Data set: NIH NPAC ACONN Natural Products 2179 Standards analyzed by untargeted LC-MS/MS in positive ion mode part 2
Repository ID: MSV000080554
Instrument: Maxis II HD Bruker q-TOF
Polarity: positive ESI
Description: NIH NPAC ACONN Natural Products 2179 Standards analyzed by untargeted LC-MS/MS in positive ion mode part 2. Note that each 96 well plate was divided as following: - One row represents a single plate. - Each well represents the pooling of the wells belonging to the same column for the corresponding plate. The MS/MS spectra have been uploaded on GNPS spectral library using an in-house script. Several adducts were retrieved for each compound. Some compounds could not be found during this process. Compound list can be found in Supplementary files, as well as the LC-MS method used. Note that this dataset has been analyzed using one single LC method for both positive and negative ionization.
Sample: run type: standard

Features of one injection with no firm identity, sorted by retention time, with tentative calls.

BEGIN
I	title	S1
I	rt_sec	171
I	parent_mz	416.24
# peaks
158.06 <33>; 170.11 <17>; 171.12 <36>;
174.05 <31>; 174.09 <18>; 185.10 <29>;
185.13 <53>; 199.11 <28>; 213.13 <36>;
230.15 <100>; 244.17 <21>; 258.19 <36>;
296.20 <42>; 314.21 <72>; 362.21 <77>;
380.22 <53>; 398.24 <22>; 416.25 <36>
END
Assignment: C24H34NO5+; most likely C24H33NO5 as [M+H]+. No structure assigned. Estimated probability 0.75.

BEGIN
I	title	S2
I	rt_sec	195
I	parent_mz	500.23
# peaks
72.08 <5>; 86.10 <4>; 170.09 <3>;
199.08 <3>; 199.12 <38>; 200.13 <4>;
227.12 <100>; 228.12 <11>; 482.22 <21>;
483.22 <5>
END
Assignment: C28H30N5O4+; most likely C28H29N5O4 as [M+H]+. No structure assigned. Estimated probability 0.84.

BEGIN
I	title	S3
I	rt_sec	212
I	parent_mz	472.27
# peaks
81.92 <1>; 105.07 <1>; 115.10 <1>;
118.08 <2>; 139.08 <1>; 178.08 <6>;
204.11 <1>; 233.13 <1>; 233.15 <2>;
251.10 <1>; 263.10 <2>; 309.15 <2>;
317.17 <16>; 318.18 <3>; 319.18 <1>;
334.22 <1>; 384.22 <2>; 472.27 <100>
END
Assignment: Tentative composition C25H39NNaO6+. This ion alone may not settle the call. Estimated probability 0.57.

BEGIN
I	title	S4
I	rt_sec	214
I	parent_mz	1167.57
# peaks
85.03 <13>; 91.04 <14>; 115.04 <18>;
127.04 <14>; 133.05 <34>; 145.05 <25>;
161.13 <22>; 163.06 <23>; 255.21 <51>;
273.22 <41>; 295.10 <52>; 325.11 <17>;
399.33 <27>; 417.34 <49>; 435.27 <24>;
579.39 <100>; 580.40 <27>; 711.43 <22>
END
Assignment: Ion formula C55H91O26+; adduct and structure open. Estimated probability 0.98.

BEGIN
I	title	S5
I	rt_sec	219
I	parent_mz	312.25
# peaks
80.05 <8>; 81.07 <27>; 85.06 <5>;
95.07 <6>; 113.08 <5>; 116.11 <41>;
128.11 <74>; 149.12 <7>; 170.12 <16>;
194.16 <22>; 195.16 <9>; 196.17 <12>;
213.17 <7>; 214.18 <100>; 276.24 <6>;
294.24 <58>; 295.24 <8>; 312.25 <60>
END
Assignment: Tentative composition C18H34NO3+. Estimated probability 0.89.

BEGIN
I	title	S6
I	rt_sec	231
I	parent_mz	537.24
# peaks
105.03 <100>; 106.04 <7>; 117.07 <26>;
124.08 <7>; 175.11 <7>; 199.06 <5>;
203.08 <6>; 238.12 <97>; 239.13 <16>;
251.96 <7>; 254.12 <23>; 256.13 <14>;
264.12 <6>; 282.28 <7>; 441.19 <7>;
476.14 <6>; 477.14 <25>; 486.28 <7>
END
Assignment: C33H33N2O5+; most likely C33H32N2O5 as [M+H]+. No structure assigned. Estimated probability 0.75.
Candidates for C33H32N2O5 [M+H]+, with the chance of each: O=C(Cc1ccc(O)cc1)NC(Cc1ccccc1)C(=O)OCC(Cc1ccccc1)NC(=O)c1ccccc1: 0.10 | O=C(Cc1ccccc1O)NC(Cc1ccccc1)C(=O)OCC(Cc1ccccc1)NC(=O)c1ccccc1: 0.10 | something else: 0.80

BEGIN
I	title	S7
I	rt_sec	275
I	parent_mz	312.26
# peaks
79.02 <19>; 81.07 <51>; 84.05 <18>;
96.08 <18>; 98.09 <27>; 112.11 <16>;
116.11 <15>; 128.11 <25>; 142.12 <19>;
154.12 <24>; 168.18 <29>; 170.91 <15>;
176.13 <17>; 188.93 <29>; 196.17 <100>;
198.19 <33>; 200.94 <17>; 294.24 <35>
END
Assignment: Tentative composition C18H34NO3+. Estimated probability 0.59.

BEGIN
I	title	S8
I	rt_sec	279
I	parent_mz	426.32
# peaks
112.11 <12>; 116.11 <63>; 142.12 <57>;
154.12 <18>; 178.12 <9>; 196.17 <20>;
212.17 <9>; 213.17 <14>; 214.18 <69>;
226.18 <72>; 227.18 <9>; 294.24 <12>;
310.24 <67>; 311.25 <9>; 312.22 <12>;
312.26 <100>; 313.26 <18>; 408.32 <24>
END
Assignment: Tentative composition C24H44NO5+. Estimated probability 0.59.
